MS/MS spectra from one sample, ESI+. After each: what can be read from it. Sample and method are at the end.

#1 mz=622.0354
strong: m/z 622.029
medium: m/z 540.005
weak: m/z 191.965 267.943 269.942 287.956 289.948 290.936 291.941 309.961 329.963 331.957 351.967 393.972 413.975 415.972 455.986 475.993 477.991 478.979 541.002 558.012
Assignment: Likely inorganic or metal-containing ion. This scan alone may not settle the call. Confidence 0.72. Eluted at 797 s.

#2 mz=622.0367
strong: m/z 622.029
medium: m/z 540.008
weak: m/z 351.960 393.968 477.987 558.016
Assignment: Likely inorganic or metal-containing ion. This scan alone may not settle the call. Confidence 0.74. Eluted at 791 s.

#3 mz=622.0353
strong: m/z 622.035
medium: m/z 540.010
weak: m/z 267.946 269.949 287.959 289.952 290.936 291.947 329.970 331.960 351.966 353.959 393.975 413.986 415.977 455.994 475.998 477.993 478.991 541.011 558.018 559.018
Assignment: Likely inorganic or metal-containing ion. Confidence 0.80. Eluted at 839 s.

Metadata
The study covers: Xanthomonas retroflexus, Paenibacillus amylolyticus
Instrument: microTOF LC
Medium: 50% tryptic soy agar
Extract: pooled methanol, butanol and ethyl acetate
Time: 24 h
Project: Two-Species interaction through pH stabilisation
